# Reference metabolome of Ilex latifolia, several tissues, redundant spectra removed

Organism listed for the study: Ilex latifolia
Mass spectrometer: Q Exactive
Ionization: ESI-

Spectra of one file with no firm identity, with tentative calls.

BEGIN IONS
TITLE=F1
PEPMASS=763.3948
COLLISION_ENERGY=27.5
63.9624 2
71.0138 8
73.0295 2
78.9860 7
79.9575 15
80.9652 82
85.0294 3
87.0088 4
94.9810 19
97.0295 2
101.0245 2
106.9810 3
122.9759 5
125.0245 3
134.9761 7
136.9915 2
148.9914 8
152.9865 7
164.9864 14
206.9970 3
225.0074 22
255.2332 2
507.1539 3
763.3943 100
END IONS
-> A weak lead: SQDG 28:3;O2, C37H64O14S, [M-H]-.
Peak formulas, by exact mass: 763.3943 = C37H63O14S- precursor | 225.0074 = C6H9O7S- | 164.9864 = C4H5O5S- | 152.9865 = C3H5O5S- | 148.9914 = C4H5O4S- | 134.9761 = C3H3O4S- | 125.0245 = C6H5O3- | 122.9759 = C2H3O4S- | 106.9810 = C2H3O3S- | 94.9810 = CH3O3S- | 87.0088 = C3H3O3- | 85.0294 = C4H5O2- | 80.9652 = HO3S- | 78.9860 = CH3O2S- | 71.0138 = C3H3O2-

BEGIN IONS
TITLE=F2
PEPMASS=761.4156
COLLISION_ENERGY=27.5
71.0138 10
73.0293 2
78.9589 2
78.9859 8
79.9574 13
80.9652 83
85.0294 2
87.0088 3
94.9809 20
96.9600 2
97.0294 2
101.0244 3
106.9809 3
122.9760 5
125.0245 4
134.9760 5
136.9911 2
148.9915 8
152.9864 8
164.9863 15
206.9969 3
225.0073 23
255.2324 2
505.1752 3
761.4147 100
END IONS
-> A weak lead: SQDG 29:3;O, C38H66O13S, [M-H]-.
Peak formulas, by exact mass: 761.4147 = C38H65O13S- precursor | 225.0073 = C6H9O7S- | 164.9863 = C4H5O5S- | 152.9864 = C3H5O5S- | 148.9915 = C4H5O4S- | 134.9760 = C3H3O4S- | 125.0245 = C6H5O3- | 122.9760 = C2H3O4S- | 94.9809 = CH3O3S- | 87.0088 = C3H3O3- | 80.9652 = HO3S- | 78.9859 = CH3O2S- | 71.0138 = C3H3O2-

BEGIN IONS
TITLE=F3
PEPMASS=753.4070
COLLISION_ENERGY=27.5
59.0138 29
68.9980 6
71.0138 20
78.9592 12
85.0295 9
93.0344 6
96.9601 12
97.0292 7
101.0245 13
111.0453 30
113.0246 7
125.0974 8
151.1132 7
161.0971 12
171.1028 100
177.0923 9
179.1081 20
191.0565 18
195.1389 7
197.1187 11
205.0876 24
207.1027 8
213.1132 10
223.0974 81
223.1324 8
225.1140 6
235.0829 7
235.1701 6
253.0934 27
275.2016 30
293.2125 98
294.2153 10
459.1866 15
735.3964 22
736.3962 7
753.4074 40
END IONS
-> Likely formula C39H62O14 ([M-H]-, ion C39H61O14-).
Peak formulas, by exact mass: 753.4074 = C39H61O14- precursor | 735.3964 = C39H59O13- (loss of H2O) | 293.2125 = C18H29O3- | 275.2016 = C18H27O2- | 253.0934 = C9H17O8- | 235.1701 = C15H23O2- | 235.0829 = C9H15O7- | 225.1140 = C12H17O4- | 223.0974 = C12H15O4- | 213.1132 = C11H17O4- | 207.1027 = C12H15O3- | 205.0876 = C12H13O3- | 197.1187 = C11H17O3- | 195.1389 = C12H19O2- | 191.0565 = C7H11O6- | 179.1081 = C11H15O2- | 177.0923 = C11H13O2- | 171.1028 = C9H15O3- | 161.0971 = C11H13O- | 151.1132 = C10H15O- | 125.0974 = C8H13O- | 113.0246 = C5H5O3- | 111.0453 = C6H7O2- | 101.0245 = C4H5O3- | 97.0292 = C5H5O2- | 93.0344 = C6H5O- | 85.0295 = C4H5O2- | 71.0138 = C3H3O2- | 68.9980 = C3HO2- | 59.0138 = C2H3O2-

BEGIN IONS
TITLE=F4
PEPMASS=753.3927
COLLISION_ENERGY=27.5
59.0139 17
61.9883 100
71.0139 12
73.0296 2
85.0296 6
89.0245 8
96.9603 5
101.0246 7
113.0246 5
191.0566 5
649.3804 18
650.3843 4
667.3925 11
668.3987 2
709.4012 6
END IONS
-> Losses from the precursor: C3H2O3 to 667.3925. Low-mass fragments fit 113.0246 C5H5O3-, 101.0246 C4H5O3-, 89.0245 C3H5O3-, 85.0296 C4H5O2-, 71.0139 C3H3O2-, 59.0139 C2H3O2-. No formula scored well. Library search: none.

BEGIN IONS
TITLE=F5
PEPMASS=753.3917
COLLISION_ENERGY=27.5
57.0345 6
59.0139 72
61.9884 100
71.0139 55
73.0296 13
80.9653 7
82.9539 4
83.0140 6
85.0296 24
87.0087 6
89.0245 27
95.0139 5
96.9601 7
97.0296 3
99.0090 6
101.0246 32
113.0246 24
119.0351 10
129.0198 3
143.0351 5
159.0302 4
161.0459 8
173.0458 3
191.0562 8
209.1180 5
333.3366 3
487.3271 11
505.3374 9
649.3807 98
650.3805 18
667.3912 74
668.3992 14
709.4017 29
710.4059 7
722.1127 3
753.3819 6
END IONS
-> Composition C35H61O17-; not identified further.
Peak formulas, by exact mass: 709.4017 = C34H61O15- (loss of CO2) | 667.3912 = C32H59O14- (loss of C3H2O3) | 649.3807 = C32H57O13- | 209.1180 = C12H17O3- | 191.0562 = C7H11O6- | 161.0459 = C6H9O5- | 159.0302 = C6H7O5- | 143.0351 = C6H7O4- | 119.0351 = C4H7O4- | 113.0246 = C5H5O3- | 101.0246 = C4H5O3- | 99.0090 = C4H3O3- | 95.0139 = C5H3O2- | 89.0245 = C3H5O3- | 87.0087 = C3H3O3- | 85.0296 = C4H5O2- | 83.0140 = C4H3O2- | 73.0296 = C3H5O2- | 71.0139 = C3H3O2- | 59.0139 = C2H3O2- | 57.0345 = C3H5O-

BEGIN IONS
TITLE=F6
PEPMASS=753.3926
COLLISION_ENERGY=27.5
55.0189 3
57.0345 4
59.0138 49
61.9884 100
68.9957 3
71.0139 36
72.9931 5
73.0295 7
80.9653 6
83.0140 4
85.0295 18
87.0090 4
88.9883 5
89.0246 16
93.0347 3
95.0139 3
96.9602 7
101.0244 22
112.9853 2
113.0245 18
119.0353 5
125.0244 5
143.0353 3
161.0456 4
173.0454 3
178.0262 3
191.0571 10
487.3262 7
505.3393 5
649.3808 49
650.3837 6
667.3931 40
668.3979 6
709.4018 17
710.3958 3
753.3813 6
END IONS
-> Losses from the precursor: C3H2O3 to 667.3931. Low-mass fragments fit 113.0245 C5H5O3-, 101.0244 C4H5O3-, 89.0246 C3H5O3-, 85.0295 C4H5O2-, 73.0295 C3H5O2-, 72.9931 C2HO3-, 71.0139 C3H3O2-, 59.0138 C2H3O2-. Commonly read as 113.0245 (hexuronic acid or hexose fragment), 89.0246 (lactate), though other structures fit. No formula scored well. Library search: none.

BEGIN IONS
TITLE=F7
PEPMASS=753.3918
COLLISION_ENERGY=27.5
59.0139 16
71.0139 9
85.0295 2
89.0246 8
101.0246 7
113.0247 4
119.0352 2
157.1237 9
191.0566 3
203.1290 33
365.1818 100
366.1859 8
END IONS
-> Low-mass fragments fit 157.1237 C9H17O2-, 101.0246 C4H5O3-, 89.0246 C3H5O3-, 71.0139 C3H3O2-, 59.0139 C2H3O2-. No formula scored well. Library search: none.

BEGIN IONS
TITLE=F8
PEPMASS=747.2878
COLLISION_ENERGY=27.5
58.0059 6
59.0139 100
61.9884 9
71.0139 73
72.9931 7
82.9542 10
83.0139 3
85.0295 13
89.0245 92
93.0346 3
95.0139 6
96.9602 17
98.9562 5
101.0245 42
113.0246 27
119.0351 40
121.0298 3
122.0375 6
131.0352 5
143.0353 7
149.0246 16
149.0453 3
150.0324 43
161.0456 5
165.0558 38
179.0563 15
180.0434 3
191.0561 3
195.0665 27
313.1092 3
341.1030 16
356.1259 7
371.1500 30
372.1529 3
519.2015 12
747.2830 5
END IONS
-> Tentative composition C37H47O16-.
Peak formulas, by exact mass: 747.2830 = C37H47O16- precursor | 371.1500 = C21H23O6- | 341.1030 = C19H17O6- | 195.0665 = C10H11O4- | 179.0563 = C6H11O6- | 165.0558 = C9H9O3- | 161.0456 = C6H9O5- | 150.0324 = C8H6O3-• | 149.0246 = C8H5O3- | 143.0353 = C6H7O4- | 131.0352 = C5H7O4- | 119.0351 = C4H7O4- | 113.0246 = C5H5O3- | 101.0245 = C4H5O3- | 95.0139 = C5H3O2- | 89.0245 = C3H5O3- | 85.0295 = C4H5O2- | 72.9931 = C2HO3- | 71.0139 = C3H3O2- | 59.0139 = C2H3O2-

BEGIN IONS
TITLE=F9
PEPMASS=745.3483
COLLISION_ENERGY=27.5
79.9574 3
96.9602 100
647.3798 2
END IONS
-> Tentative composition C36H57O14S-.
Peak formulas, by exact mass: 96.9602 = HO4S-

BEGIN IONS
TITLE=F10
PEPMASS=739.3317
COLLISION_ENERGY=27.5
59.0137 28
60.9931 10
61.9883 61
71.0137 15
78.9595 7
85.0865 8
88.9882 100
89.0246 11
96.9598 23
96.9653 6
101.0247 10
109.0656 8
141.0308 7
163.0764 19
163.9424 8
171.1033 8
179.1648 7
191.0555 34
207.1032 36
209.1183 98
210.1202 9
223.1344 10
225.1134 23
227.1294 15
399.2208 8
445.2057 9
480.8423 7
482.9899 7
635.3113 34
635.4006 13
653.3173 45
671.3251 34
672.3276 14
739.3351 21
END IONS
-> Low-mass fragments fit 171.1033 C9H15O3-, 141.0308 C5H5N2O3-, 101.0247 C4H5O3-, 89.0246 C3H5O3-, 71.0137 C3H3O2-, 59.0137 C2H3O2-. No formula scored well. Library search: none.

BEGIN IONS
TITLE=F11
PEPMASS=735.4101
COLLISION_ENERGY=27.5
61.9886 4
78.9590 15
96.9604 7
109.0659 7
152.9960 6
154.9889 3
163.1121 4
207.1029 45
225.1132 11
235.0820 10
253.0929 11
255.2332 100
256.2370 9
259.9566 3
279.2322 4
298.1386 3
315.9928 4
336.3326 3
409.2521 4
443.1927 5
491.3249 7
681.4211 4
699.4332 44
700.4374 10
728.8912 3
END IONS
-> Losses from the precursor: HCl to 699.4332. Low-mass fragments fit 109.0659 C7H9O-. No formula scored well. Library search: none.

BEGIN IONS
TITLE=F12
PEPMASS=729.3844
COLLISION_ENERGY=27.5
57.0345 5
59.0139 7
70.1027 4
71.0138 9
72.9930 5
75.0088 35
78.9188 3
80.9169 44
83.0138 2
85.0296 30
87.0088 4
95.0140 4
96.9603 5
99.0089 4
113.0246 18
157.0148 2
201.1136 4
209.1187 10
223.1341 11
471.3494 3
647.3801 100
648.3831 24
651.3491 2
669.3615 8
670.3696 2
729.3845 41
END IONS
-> Low-mass fragments fit 113.0246 C5H5O3-, 85.0296 C4H5O2-, 75.0088 C2H3O3-, 71.0138 C3H3O2-, 59.0139 C2H3O2-. Commonly read as 113.0246 (hexuronic acid or hexose fragment), though other structures fit. No formula scored well. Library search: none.

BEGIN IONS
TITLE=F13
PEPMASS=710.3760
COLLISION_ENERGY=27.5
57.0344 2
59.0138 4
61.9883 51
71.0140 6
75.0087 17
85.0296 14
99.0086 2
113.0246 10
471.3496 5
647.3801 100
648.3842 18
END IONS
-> Low-mass fragments fit 113.0246 C5H5O3-, 85.0296 C4H5O2-, 75.0087 C2H3O3-, 71.0140 C3H3O2-. No formula scored well. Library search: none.

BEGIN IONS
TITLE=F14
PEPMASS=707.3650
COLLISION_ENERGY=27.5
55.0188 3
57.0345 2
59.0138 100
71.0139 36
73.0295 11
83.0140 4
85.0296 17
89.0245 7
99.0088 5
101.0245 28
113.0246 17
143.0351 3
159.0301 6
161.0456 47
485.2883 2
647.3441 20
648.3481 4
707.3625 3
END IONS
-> Tentative composition C37H55O13-.
Peak formulas, by exact mass: 707.3625 = C37H55O13- precursor | 647.3441 = C35H51O11- (loss of C2H4O2) | 161.0456 = C6H9O5- | 159.0301 = C6H7O5- | 113.0246 = C5H5O3- | 101.0245 = C4H5O3- | 99.0088 = C4H3O3- | 89.0245 = C3H5O3- | 85.0296 = C4H5O2- | 83.0140 = C4H3O2- | 73.0295 = C3H5O2- | 71.0139 = C3H3O2- | 59.0138 = C2H3O2-

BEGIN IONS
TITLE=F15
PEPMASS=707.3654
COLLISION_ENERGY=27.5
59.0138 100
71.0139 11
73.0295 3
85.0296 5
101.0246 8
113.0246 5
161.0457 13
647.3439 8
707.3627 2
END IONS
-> Tentative composition C37H55O13-.
Peak formulas, by exact mass: 707.3627 = C37H55O13- precursor | 647.3439 = C35H51O11- (loss of C2H4O2) | 161.0457 = C6H9O5- | 113.0246 = C5H5O3- | 101.0246 = C4H5O3- | 85.0296 = C4H5O2- | 71.0139 = C3H3O2- | 59.0138 = C2H3O2-

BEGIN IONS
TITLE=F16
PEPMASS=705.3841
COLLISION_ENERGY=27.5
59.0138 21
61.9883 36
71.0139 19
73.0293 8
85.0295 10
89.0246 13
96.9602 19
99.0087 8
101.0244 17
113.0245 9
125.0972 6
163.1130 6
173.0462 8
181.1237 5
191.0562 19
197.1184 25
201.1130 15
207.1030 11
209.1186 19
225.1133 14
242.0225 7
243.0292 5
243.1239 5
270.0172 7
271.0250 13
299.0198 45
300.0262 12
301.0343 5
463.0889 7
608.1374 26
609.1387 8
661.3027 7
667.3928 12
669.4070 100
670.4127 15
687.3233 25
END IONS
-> Low-mass fragments fit 173.0462 C7H9O5-, 163.1130 C11H15O-, 125.0972 C8H13O-, 113.0245 C5H5O3-, 101.0244 C4H5O3-, 99.0087 C4H3O3-, 89.0246 C3H5O3-, 85.0295 C4H5O2-, 73.0293 C3H5O2-, 71.0139 C3H3O2-, 59.0138 C2H3O2-. No formula scored well. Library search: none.
